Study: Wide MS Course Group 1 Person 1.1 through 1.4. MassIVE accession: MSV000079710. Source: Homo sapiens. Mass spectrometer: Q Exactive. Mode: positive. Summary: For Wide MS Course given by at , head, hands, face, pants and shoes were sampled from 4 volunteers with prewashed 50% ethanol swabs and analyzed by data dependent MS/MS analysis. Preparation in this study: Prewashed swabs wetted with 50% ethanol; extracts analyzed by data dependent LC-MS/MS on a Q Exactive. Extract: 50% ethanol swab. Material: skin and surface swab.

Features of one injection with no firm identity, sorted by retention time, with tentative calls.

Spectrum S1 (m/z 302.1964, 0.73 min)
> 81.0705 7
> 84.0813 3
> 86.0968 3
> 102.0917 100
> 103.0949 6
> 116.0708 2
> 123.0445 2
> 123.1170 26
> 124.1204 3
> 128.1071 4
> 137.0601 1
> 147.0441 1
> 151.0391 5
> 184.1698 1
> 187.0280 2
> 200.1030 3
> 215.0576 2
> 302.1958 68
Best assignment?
[M+H]+ of C15H27NO5; best candidate, uncertain: CC1(C)CC(OC(=O)CCC(=O)O)CC(C)(C)N1CCO. (p = 0.65).
Chance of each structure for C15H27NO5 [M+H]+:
- CC1(C)CC(OC(=O)CCC(=O)O)CC(C)(C)N1CCO 0.65
- CC1(C)CC(O)CC(C)(C)N1CCOC(=O)CCC(=O)O 0.05
- CCON1C(C)(C)CC(OC(=O)CCC(=O)O)CC1(C)C 0.04
- CC(O)N1C(C)(C)CC(OC(=O)CCC(=O)O)CC1(C)C 0.03
- not listed 0.23
Assigned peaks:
- 81.0705: C6H9+
- 102.0917: C5H12NO+
- 123.1170: C9H15+
- 151.0391: C8H7O3+
- 302.1958: C15H28NO5+ precursor

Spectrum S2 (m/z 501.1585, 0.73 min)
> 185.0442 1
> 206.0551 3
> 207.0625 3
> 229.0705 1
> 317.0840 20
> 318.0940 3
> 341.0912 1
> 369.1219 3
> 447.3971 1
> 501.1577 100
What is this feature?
[M+Na]+ of C20H30O13; a weak lead is COc1cc(OC)c(OC2OC(COC3OCC(O)(CO)C3O)C(O)C(O)C2O)c(OC)c1 or something close to it. Class: Organooxygen compounds. (p = 0.51).
Assigned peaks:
- 206.0551: C9H11NaO4+•
- 207.0625: C9H12NaO4+
- 229.0705: C10H13O6+
- 317.0840: C11H18NaO9+
- 318.0940: C13H18O9+•
- 501.1577: C20H30NaO13+ precursor

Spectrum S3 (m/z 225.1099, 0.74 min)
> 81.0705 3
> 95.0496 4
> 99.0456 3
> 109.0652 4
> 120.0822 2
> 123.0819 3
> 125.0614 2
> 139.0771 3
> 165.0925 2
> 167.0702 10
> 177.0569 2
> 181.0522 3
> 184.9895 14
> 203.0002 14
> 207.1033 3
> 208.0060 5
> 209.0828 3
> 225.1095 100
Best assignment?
Small ions: 81.0705 C6H9+.

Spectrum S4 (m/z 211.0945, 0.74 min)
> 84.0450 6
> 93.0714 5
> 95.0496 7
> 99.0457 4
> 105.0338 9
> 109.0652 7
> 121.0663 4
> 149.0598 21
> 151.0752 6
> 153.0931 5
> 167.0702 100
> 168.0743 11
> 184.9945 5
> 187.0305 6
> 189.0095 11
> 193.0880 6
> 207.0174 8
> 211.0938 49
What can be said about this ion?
Ion formula probably C9H16NaO4+. This spectrum alone may not be enough to confirm it.

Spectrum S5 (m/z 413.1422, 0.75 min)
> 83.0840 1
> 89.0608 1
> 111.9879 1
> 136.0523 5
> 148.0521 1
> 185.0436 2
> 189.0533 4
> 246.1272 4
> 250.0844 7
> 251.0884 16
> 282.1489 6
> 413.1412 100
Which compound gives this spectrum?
Likely formula C17H26O10 ([M+Na]+, ion C17H26NaO10+). A better scan would help confirm this. (p = 0.92).
Chance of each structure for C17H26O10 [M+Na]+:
- COc1cc(CC(O)CO)cc(OC)c1OC1OC(CO)C(O)C(O)C1O 0.43
- not listed 0.57
Assigned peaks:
- 136.0523: C8H8O2+•
- 189.0533: C9H10NaO3+
- 251.0884: C11H16NaO5+
- 413.1412: C17H26NaO10+ precursor

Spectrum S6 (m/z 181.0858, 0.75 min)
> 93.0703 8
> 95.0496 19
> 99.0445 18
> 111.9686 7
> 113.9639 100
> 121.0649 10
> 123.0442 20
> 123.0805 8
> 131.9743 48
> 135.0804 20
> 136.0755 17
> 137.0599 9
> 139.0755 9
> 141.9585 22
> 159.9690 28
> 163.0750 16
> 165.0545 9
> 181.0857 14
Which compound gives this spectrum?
Ion formula probably C10H13O3+. Some main peaks are unassigned, so the spectrum may be mixed.

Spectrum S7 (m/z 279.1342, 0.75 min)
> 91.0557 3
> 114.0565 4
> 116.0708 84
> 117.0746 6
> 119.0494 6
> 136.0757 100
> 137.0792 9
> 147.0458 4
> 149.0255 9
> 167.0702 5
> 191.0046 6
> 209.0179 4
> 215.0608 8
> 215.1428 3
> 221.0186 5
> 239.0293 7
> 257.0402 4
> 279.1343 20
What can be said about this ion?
[M+H]+ of C14H18N2O4; a weak lead is tyrosyl-proline, NC(Cc1ccc(O)cc1)C(=O)N1CCCC1C(=O)O or something close to it. Class: Carboxylic acids and derivatives. A better scan would help confirm this. (p = 0.54).
Chance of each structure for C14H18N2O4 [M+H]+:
- tyrosyl-proline, NC(Cc1ccc(O)cc1)C(=O)N1CCCC1C(=O)O 0.23
- NC(Cc1ccc(O)cc1)C(=O)OC(=O)C1CCCN1 0.05
- prolyltyrosine, O=C(O)C(Cc1ccc(O)cc1)NC(=O)C1CCCN1 0.03
- not listed 0.69
Assigned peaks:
- 116.0708: C5H10NO2+
- 119.0494: C8H7O+
- 136.0757: C8H10NO+
- 167.0702: C9H11O3+
- 279.1343: C14H19N2O4+ precursor

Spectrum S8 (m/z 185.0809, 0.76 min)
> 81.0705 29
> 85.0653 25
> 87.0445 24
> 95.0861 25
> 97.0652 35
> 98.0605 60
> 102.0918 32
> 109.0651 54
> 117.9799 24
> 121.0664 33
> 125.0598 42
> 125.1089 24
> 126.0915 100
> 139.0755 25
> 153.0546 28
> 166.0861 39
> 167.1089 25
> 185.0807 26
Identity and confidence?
Likely formula C9H12O4 ([M+H]+, ion C9H13O4+).

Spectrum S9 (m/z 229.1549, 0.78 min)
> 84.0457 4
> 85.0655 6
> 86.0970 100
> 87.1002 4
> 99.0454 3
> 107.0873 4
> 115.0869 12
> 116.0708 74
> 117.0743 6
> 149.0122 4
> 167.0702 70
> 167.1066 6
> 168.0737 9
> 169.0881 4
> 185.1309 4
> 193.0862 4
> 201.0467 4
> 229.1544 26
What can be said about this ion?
Likely formula C11H20N2O3 ([M+H]+, ion C11H21N2O3+). Class: Carboxylic acids and derivatives. A better scan would help confirm this. (p = 0.92).
Assigned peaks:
- 85.0655: C5H9O+
- 86.0970: C5H12N+
- 115.0869: C5H11N2O+
- 116.0708: C5H10NO2+
- 167.1066: C10H15O2+ loss of CH6N2O
- 229.1544: C11H21N2O3+ precursor

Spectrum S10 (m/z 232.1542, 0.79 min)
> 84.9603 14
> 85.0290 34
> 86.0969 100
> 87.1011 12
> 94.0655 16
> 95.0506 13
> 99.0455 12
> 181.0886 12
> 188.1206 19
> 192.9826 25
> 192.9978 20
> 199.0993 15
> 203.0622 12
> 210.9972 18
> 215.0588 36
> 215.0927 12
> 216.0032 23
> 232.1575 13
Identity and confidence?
The ion is C11H22NO4+. Some main peaks are unassigned, so the spectrum may be mixed.

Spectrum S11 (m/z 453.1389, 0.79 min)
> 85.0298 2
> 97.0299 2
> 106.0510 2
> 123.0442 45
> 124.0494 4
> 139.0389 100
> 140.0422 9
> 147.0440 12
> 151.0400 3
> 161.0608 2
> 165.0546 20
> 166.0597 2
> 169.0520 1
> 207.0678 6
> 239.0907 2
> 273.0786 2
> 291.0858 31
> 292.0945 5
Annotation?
[M+H]+ of C21H24O11; a weak lead is Catechin 7-O-glucopyranoside, OCC1OC(Oc2cc(O)c3c(c2)OC(c2ccc(O)c(O)c2)C(O)C3)C(O)C(O)C1O or something close to it. (p = 0.50).
Chance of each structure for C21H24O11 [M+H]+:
- Catechin 7-O-glucopyranoside, OCC1OC(Oc2cc(O)c3c(c2)OC(c2ccc(O)c(O)c2)C(O)C3)C(O)C(O)C1O 0.50
- Catechin-5-O-glucoside, OCC1OC(Oc2cc(O)cc3c2CC(O)C(c2ccc(O)c(O)c2)O3)C(O)C(O)C1O 0.17
- Catechin 4'-O-glucopyranoside, OCC1OC(Oc2ccc(C3Oc4cc(O)cc(O)c4CC3O)cc2O)C(O)C(O)C1O 0.07
- Catechin 3'-glucoside, OCC1OC(Oc2cc(C3Oc4cc(O)cc(O)c4CC3O)ccc2O)C(O)C(O)C1O 0.05
- not listed 0.21
Assigned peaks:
- 123.0442: C7H7O2+
- 139.0389: C7H7O3+
- 147.0440: C9H7O2+
- 165.0546: C9H9O3+
- 291.0858: C15H15O6+

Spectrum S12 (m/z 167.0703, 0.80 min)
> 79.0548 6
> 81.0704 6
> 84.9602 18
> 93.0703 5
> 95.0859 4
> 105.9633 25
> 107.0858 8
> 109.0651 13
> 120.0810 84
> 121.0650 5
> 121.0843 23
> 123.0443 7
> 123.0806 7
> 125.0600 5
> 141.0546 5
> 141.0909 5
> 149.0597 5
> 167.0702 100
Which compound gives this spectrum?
Small ions: 141.0546 C7H9O3+, 125.0600 C7H9O2+, 123.0806 C8H11O+, 123.0443 C7H7O2+, 121.0650 C8H9O+, 109.0651 C7H9O+, 107.0858 C8H11+, 95.0859 C7H11+, 93.0703 C7H9+, 81.0704 C6H9+, 79.0548 C6H7+.

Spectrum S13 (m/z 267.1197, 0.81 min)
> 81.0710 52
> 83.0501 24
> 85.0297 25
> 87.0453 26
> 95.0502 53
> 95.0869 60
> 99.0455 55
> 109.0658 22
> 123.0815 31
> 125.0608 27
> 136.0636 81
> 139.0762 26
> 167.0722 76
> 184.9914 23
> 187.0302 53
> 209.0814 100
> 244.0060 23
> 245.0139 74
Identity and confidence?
Small ions: 139.0762 C8H11O2+.

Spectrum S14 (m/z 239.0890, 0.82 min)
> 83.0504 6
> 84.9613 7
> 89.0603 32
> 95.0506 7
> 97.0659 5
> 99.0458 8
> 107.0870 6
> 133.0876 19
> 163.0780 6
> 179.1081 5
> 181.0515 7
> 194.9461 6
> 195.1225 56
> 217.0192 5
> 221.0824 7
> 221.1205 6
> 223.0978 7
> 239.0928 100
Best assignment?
Small ions: 89.0603 C4H9O2+. Often a marker: 89.0603 (polyethylene glycol unit); isomers are possible.

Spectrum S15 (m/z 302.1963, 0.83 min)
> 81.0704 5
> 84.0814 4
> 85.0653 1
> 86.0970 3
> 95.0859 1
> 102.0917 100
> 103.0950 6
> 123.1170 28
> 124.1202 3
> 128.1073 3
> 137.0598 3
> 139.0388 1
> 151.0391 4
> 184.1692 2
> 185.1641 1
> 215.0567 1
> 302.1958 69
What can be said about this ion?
[M+H]+ of C15H27NO5; best candidate, uncertain: CC1(C)CC(OC(=O)CCC(=O)O)CC(C)(C)N1CCO. (p = 0.66).
Chance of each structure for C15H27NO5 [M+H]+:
- CC1(C)CC(OC(=O)CCC(=O)O)CC(C)(C)N1CCO 0.66
- CC1(C)CC(O)CC(C)(C)N1CCOC(=O)CCC(=O)O 0.05
- CCON1C(C)(C)CC(OC(=O)CCC(=O)O)CC1(C)C 0.04
- CC(O)N1C(C)(C)CC(OC(=O)CCC(=O)O)CC1(C)C 0.03
- not listed 0.22
Assigned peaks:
- 81.0704: C6H9+
- 102.0917: C5H12NO+
- 123.1170: C9H15+
- 302.1958: C15H28NO5+ precursor

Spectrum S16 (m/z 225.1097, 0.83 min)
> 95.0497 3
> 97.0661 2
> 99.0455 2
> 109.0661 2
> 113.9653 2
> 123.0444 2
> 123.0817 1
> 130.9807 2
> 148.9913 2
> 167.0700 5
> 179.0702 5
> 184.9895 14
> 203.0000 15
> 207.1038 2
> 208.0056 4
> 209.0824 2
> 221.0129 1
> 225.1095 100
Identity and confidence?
Ion formula probably C10H18NaO4+. A better scan would help confirm this.

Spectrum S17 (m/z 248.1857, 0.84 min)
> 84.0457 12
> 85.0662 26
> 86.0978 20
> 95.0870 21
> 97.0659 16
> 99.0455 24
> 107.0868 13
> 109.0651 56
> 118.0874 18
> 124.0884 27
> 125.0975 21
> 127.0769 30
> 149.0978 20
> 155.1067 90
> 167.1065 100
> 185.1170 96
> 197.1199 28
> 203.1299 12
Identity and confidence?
Likely formula C12H22O4 ([M+NH4]+, ion C12H26NO4+). (p = 0.78).
Assigned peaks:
- 109.0651: C7H9O+
- 155.1067: C9H15O2+ loss of C3H11NO2
- 167.1065: C10H15O2+ loss of C2H11NO2
- 185.1170: C10H17O3+ loss of C2H9NO

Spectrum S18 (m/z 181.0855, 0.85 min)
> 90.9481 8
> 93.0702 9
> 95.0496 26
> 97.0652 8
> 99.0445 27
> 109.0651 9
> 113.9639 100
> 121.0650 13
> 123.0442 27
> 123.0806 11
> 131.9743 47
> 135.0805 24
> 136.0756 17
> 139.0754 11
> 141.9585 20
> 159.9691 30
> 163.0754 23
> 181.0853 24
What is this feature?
Ion formula probably C10H13O3+. Some main peaks are unassigned, so the spectrum may be mixed.

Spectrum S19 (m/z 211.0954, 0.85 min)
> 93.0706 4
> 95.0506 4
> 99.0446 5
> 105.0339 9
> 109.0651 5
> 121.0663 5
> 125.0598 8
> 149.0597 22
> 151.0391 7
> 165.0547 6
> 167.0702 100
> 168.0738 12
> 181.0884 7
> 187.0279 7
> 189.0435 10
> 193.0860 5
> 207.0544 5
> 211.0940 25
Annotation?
Ion formula probably C11H15O4+. A better scan would help confirm this. (p = 0.55).
Assigned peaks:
- 93.0706: C7H9+
- 99.0446: C5H7O2+
- 105.0339: C7H5O+
- 109.0651: C7H9O+
- 125.0598: C7H9O2+ loss of C4H6O2
- 149.0597: C9H9O2+ loss of C2H6O2
- 151.0391: C8H7O3+ loss of C3H8O
- 165.0547: C9H9O3+ loss of C2H6O
- 167.0702: C9H11O3+ loss of C2H4O
- 193.0860: C11H13O3+ loss of H2O

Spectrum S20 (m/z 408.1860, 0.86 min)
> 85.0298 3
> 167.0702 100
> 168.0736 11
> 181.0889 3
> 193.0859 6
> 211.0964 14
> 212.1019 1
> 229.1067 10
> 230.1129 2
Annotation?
[M+NH4]+ of C17H26O10; a weak lead is COc1cc(CC(O)CO)cc(OC)c1OC1OC(CO)C(O)C(O)C1O or something close to it. (p = 0.53).
Chance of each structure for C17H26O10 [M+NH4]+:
- COc1cc(CC(O)CO)cc(OC)c1OC1OC(CO)C(O)C(O)C1O 0.53
- Todatriol glucoside, COc1cc(CC(O)COC2OC(CO)C(O)C(O)C2O)cc(O)c1OC 0.10
- COc1cc(CC(O)COC2OC(CO)C(O)C(O)C2O)cc(OC)c1O 0.06
- not listed 0.31
Assigned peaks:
- 167.0702: C9H11O3+
- 193.0859: C11H13O3+
- 211.0964: C11H15O4+
- 229.1067: C11H17O5+

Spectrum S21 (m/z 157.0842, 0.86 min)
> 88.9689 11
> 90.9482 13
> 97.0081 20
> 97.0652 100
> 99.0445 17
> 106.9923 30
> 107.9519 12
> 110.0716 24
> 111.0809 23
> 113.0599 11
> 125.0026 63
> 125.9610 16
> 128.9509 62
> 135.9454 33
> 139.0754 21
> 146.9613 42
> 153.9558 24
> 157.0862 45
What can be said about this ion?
Ion formula probably C6H14NaO3+. This spectrum alone may not be enough to confirm it. Some main peaks are unassigned, so the spectrum may be mixed.

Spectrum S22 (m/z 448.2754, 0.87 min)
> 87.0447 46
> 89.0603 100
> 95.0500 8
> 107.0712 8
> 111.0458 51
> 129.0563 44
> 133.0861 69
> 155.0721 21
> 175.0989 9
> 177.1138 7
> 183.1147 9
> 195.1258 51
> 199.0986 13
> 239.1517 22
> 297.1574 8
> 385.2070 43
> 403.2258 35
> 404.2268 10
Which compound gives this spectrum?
Small ions: 133.0861 C6H13O3+, 89.0603 C4H9O2+, 87.0447 C4H7O2+. Often a marker: 133.0861 (polyethylene glycol unit), 89.0603 (polyethylene glycol unit); isomers are possible.

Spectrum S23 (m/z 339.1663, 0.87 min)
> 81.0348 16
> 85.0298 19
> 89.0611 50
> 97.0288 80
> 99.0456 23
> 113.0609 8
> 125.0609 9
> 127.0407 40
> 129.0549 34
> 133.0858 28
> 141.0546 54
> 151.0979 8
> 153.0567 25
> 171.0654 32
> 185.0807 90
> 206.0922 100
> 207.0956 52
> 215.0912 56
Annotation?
Ion formula probably C15H23N4O5+. (p = 0.57).
Assigned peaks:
- 97.0288: C5H5O2+
- 129.0549: C6H9O3+
- 133.0858: C6H13O3+
- 141.0546: C7H9O3+
- 151.0979: C7H11N4+
- 153.0567: C11H7N+•
- 171.0654: C8H11O4+
- 185.0807: C9H13O4+
- 206.0922: C10H12N3O2+
- 215.0912: C10H15O5+

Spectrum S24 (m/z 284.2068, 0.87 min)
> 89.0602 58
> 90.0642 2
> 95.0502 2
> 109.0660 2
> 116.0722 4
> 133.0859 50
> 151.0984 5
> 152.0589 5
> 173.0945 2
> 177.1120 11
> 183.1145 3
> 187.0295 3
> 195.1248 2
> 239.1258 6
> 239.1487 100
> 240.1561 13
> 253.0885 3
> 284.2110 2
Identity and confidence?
[M+NH4]+ of C12H26O6; best candidate, uncertain: 3,6,9,12,15-Pentaoxaheptadecan-1-ol, CCOCCOCCOCCOCCOCCO. Class: Organooxygen compounds. A better scan would help confirm this. (p = 0.50).
Chance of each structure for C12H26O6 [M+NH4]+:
- 3,6,9,12,15-Pentaoxaheptadecan-1-ol, CCOCCOCCOCCOCCOCCO 0.50
- not listed 0.50
Assigned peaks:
- 89.0602: C4H9O2+
- 133.0859: C6H13O3+
- 239.1487: C10H23O6+ loss of C2H7N

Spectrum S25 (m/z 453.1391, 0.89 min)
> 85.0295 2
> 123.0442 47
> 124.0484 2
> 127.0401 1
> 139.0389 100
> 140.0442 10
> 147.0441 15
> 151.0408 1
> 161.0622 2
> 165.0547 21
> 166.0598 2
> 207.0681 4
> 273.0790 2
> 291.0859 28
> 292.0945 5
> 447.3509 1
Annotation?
[M+H]+ of C21H24O11; a weak lead is Catechin 7-O-glucopyranoside, OCC1OC(Oc2cc(O)c3c(c2)OC(c2ccc(O)c(O)c2)C(O)C3)C(O)C(O)C1O or something close to it. Class: Flavonoids. (p = 0.50).
Chance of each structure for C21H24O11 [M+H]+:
- Catechin 7-O-glucopyranoside, OCC1OC(Oc2cc(O)c3c(c2)OC(c2ccc(O)c(O)c2)C(O)C3)C(O)C(O)C1O 0.50
- Catechin-5-O-glucoside, OCC1OC(Oc2cc(O)cc3c2CC(O)C(c2ccc(O)c(O)c2)O3)C(O)C(O)C1O 0.17
- Catechin 4'-O-glucopyranoside, OCC1OC(Oc2ccc(C3Oc4cc(O)cc(O)c4CC3O)cc2O)C(O)C(O)C1O 0.07
- Catechin 3'-glucoside, OCC1OC(Oc2cc(C3Oc4cc(O)cc(O)c4CC3O)ccc2O)C(O)C(O)C1O 0.05
- not listed 0.21
Assigned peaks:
- 123.0442: C7H7O2+
- 139.0389: C7H7O3+
- 147.0441: C9H7O2+
- 165.0547: C9H9O3+
- 291.0859: C15H15O6+
